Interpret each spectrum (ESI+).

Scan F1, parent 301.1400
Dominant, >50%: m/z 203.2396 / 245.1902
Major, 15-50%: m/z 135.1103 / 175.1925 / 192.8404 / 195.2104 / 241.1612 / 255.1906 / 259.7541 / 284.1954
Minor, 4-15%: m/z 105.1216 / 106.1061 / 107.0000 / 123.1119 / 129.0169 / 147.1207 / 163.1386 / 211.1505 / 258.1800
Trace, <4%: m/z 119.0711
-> Ion formula probably C16H22NaO4+. A better scan would help confirm this. Eluted at 28.9 min.

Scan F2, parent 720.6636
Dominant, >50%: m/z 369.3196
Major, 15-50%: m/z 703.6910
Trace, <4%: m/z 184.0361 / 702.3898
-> Ion formula probably C49H86NO2+. This ion alone may not settle the call. Much of the strong signal is not assigned to this ion. Eluted at 28.9 min.

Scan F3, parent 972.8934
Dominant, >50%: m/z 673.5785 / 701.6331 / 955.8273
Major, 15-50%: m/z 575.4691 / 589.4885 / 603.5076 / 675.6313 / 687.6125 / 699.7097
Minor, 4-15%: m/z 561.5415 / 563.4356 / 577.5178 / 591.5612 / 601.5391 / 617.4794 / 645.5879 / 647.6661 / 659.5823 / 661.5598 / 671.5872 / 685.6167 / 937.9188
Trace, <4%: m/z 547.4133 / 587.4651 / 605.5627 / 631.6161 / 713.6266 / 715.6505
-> Composition C62H118NO6+; not identified further. Eluted at 29.1 min.

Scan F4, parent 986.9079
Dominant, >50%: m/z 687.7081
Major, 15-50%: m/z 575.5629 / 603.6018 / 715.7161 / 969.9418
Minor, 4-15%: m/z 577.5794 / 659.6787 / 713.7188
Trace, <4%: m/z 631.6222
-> Ion formula probably C63H120NO6+. Eluted at 29.1 min.

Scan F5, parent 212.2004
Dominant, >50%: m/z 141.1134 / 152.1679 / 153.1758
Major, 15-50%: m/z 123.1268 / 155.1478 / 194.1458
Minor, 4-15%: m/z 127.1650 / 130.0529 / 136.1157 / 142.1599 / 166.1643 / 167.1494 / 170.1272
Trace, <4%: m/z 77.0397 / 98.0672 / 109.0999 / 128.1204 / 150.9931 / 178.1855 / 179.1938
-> Ion formula probably C13H26NO+. A better scan would help confirm this. Much of the strong signal is not assigned to this ion. Eluted at 29.1 min.

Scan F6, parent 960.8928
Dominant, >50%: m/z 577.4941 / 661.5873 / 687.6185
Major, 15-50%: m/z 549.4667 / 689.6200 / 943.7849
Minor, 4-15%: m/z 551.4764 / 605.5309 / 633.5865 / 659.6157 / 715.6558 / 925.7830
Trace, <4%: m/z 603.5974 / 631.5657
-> Composition C61H118NO6+; not identified further. Much of the strong signal is not assigned to this ion. Eluted at 29.2 min.

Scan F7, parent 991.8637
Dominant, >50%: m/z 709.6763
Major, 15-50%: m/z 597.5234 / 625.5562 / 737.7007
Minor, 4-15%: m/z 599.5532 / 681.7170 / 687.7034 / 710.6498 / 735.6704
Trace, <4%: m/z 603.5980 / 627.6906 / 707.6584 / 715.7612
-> Composition C63H116NaO6+; not identified further. A better scan would help confirm this. Eluted at 29.2 min.

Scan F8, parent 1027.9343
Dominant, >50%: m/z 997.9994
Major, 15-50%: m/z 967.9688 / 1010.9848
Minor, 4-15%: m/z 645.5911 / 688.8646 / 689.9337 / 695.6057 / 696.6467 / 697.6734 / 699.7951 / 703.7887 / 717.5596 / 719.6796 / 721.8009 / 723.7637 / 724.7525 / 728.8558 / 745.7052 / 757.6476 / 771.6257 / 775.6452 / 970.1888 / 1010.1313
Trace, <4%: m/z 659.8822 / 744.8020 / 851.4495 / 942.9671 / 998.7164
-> Ion formula probably C65H123N2O6+. This ion alone may not settle the call. Much of the strong signal is not assigned to this ion. Eluted at 29.2 min.

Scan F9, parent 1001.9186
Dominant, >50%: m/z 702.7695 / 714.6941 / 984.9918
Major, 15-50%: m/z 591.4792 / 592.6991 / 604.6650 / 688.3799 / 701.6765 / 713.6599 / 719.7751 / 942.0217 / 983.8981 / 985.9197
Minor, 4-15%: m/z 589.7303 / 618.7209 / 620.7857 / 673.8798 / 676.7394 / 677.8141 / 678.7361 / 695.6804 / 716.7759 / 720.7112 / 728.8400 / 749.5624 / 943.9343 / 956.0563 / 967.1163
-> Ion formula probably C63H121N2O6+. This ion alone may not settle the call. Eluted at 29.3 min.

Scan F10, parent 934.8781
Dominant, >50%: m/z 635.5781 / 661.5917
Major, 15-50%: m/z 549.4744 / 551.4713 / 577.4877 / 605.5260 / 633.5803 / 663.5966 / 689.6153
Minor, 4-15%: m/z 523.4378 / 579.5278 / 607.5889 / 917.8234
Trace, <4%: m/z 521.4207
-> Composition C59H116NO6+; not identified further. Much of the strong signal is not assigned to this ion. Eluted at 29.3 min.

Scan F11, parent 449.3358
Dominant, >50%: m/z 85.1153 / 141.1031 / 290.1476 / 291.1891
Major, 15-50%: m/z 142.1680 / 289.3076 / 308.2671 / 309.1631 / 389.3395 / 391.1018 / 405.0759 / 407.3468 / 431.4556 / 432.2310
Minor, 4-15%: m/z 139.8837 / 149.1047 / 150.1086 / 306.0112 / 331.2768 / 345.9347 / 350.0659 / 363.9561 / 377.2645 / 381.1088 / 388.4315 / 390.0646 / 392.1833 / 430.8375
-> Ion formula probably C26H45N2O4+. A better scan would help confirm this. Much of the strong signal is not assigned to this ion. Eluted at 29.4 min.

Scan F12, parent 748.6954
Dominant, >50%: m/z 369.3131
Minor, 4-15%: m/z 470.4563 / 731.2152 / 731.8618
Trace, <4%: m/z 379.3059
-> Ion formula probably C51H90NO2+. A better scan would help confirm this. Eluted at 29.4 min.

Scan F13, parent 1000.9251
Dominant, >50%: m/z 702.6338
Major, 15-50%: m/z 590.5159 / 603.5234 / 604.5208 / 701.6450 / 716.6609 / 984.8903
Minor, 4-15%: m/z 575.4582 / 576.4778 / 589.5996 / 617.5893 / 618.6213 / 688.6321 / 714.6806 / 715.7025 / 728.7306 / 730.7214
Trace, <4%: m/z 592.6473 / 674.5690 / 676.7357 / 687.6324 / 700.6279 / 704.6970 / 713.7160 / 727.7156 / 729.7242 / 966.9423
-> Composition C64H122NO6+; not identified further. Eluted at 29.4 min.

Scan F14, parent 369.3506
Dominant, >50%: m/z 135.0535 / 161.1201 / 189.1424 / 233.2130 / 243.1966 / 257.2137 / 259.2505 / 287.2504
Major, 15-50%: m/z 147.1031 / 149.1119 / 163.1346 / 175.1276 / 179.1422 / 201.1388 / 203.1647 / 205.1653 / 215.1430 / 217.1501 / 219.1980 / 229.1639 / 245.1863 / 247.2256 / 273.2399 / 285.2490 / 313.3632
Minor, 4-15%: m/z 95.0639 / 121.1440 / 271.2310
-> Composition C27H45+; not identified further. A better scan would help confirm this. Much of the strong signal is not assigned to this ion. Eluted at 29.4 min.

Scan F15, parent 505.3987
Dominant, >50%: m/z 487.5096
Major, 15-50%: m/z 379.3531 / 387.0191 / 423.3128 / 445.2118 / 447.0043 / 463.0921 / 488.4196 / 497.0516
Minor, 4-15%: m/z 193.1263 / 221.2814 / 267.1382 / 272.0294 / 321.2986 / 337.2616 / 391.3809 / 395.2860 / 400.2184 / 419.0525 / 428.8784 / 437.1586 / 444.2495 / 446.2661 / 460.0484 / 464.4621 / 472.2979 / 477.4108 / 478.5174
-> Ion formula probably C30H53N2O4+. A better scan would help confirm this. Much of the strong signal is not assigned to this ion. Eluted at 29.5 min.

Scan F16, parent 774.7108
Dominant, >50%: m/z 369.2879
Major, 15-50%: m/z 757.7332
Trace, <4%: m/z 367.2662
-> Ion formula probably C53H92NO2+. A better scan would help confirm this. Much of the strong signal is not assigned to this ion. Eluted at 29.5 min.

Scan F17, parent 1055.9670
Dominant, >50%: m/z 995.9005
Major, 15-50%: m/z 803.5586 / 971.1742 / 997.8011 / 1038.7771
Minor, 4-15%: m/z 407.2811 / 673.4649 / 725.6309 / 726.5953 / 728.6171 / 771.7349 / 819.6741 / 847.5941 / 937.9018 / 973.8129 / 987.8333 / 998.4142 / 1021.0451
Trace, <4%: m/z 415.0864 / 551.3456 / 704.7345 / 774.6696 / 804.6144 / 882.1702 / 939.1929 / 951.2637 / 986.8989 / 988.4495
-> Ion formula probably C67H127N2O6+. This ion alone may not settle the call. Eluted at 29.7 min.

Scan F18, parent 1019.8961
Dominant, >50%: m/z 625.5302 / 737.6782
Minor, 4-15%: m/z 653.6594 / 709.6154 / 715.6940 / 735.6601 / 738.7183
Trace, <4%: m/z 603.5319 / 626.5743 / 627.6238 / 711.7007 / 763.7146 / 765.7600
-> C65H120NaO6+; most likely C65H120O6 as [M+Na]+. No structure assigned. Class: Glycerolipids. A better scan would help confirm this. Eluted at 29.7 min.
Assigned peaks: m/z 709.6154 C47H81O4+; m/z 735.6601 C48H88NaO3+

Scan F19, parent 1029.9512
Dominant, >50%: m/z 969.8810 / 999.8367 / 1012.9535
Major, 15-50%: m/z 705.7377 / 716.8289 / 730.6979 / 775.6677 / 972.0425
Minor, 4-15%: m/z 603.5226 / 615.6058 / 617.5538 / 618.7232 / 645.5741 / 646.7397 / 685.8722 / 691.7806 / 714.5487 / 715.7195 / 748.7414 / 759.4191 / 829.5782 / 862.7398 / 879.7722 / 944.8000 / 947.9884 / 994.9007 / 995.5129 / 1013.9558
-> Ion formula probably C65H125N2O6+. This ion alone may not settle the call. Eluted at 29.7 min.
Assigned peaks: m/z 615.6058 C42H79O2+; m/z 691.7806 C47H99N2+; m/z 775.6677 C48H89NO6+•; m/z 969.8810 C63H117O6+ loss of C2H8N2; m/z 1012.9535 C65H124N2O5+•

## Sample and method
Organism or sample type: Homo sapiens
Acquired on: LTQ Orbitrap Velos
Sample metadata: strain: Huh7 cell line; method: positive ion mode lipidomics, LC-MS/MS; time: 24 h post infection; treatment: mock infection; material: cultured cells (lipid extract)
Dataset: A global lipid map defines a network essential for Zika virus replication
Tags: lipidomics, Zika virus
